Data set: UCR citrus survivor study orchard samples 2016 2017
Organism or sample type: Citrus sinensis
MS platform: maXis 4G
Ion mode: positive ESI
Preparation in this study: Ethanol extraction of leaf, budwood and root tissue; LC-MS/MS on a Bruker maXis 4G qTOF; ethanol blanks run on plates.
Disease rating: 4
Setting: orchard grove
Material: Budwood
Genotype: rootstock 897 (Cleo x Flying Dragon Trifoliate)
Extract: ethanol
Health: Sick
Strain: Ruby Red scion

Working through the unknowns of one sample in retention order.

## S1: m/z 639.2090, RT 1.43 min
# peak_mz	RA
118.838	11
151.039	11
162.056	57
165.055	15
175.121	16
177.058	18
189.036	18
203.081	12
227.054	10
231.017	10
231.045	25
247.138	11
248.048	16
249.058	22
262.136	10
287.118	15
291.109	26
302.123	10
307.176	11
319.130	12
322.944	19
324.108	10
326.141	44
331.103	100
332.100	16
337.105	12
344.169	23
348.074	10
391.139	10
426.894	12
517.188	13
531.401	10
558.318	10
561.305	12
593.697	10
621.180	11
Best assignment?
Ion formula probably C24H40NaO18+. Another ion of the same compound would help confirm this.

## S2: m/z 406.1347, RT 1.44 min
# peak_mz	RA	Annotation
85.027	17
97.028	4	C5H5O2+
99.043	4
105.017	12
109.028	13	C6H5O2+
110.035	4
117.034	7	C8H5O+
125.023	7	C6H5O3+
127.039	17	C6H7O3+
141.055	7	C7H9O3+
145.034	18
145.049	37
147.030	7	C5H7O5+
157.050	11	C7H9O4+
165.054	14	C9H9O3+
167.068	6
177.055	100	C10H9O3+
178.059	19
179.075	4
189.039	13
199.038	7
199.095	9
205.012	6
207.066	13	C11H11O4+
208.069	8
231.053	15
233.029	12	C8H9O8+
234.038	5
243.110	11	C11H17NO5+•
249.072	9
266.082	6
305.056	4
353.082	11
365.246	5
401.310	4
406.130	15	C16H24NO11+ precursor
Best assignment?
C16H24NO11+; most likely C16H20O11 as [M+NH4]+. No structure assigned.

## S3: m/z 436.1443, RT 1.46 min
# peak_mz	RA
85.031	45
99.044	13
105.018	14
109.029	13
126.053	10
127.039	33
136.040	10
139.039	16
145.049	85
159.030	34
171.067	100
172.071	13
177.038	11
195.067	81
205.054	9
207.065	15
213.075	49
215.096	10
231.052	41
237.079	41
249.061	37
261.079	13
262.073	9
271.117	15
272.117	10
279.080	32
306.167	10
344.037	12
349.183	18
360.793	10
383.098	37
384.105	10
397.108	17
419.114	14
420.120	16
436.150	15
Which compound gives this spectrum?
The ion is C17H26NO12+. A better scan would help confirm this.

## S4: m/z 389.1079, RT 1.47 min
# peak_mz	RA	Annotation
85.028	3
103.037	3
109.028	6	C6H5O2+
117.033	3
127.039	10	C6H7O3+
129.017	6
133.031	3
145.028	21	C9H5O2+
145.050	19	C6H9O4+
146.000	3
147.030	13
149.044	4
149.060	5	C9H9O2+
151.041	3
153.056	3
165.057	12
166.061	5
177.055	100	C10H9O3+
178.060	12
184.073	3
189.043	6
195.070	5
200.040	3
205.071	3
207.065	25	C11H11O4+
208.069	3
209.083	3
213.077	11
231.063	11
249.074	17
267.071	3
312.074	3
353.094	4
354.085	4
387.131	4
387.163	4
Which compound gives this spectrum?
Ion formula probably C16H21O11+. Another ion of the same compound would help confirm this.

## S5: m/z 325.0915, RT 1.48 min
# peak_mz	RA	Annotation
85.030	6
105.024	7
121.082	5
125.060	5	C7H9O2+
127.038	8
127.075	6	C7H11O2+
133.027	5
135.049	6
135.078	5
140.971	7
145.068	5
147.050	8
159.031	5
162.058	5
163.015	6
163.039	100	C9H7O3+
164.043	13
165.050	6
170.996	4
177.051	8
183.070	6
185.014	4
189.055	4	C11H9O3+
208.059	4
229.068	5
230.084	5
244.076	5
246.899	4
248.128	5
275.070	4
279.022	5
281.144	11
302.135	6
303.823	5
304.980	5
325.090	8	C15H17O8+ precursor
Identity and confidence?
Ion formula probably C15H17O8+.

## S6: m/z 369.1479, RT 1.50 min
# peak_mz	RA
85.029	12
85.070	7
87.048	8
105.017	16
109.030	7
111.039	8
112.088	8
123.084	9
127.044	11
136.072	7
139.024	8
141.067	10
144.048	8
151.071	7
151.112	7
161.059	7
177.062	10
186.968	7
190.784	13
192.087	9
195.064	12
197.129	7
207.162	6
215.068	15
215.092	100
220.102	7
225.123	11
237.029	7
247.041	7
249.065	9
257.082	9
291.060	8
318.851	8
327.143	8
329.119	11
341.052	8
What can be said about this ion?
By mass alone: 151.112 C10H15O+, 85.029 C4H5O2+.

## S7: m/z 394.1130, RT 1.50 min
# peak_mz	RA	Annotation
85.029	6	C4H5O2+
85.069	3
109.030	4
124.040	9
127.039	37	C6H7O3+
129.126	4
131.109	3
145.026	4
145.058	5
153.031	4
167.068	10
171.958	4
177.054	4
178.053	4
191.111	3
195.064	10
195.088	5
213.079	12	C13H11NO2+•
214.081	7
231.046	3
250.125	3
251.078	3
261.983	4
268.081	100	C12H14NO6+
269.088	9
273.101	3
276.076	4
278.110	3
278.139	4	C15H20NO4+
297.032	4
370.159	5
377.236	4
391.976	4
392.089	5
392.213	5
394.109	32
Identity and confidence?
C18H20NO9+; most likely C18H19NO9 as [M+H]+. No structure assigned. A better scan would help confirm this.
Candidates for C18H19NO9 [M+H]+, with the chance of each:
  Cc1occc(=O)c1OC1OC(COC(=O)c2cccnc2)C(O)C(O)C1O (in silico): 20%
  something else: 80%

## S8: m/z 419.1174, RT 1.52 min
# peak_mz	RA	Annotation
81.033	4	C5H5O+
85.029	9	C4H5O2+
97.027	3
103.039	3
105.020	5
111.045	3
127.010	4
127.038	12	C6H7O3+
139.039	67	C7H7O3+
145.051	10	C6H9O4+
146.056	5
147.032	4
152.050	6
153.048	7
153.088	3
154.046	10
159.025	4
163.040	7	C9H7O3+
171.065	100	C8H11O4+
172.069	13
177.055	4	C10H9O3+
185.097	3
189.038	3
195.058	6
213.073	5
231.051	5	C9H11O7+
232.053	4
237.066	5
237.085	5
243.140	3
266.159	4
279.088	3
280.077	5
296.052	3
301.041	4
417.256	3
Best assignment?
Ion formula probably C17H23O12+.
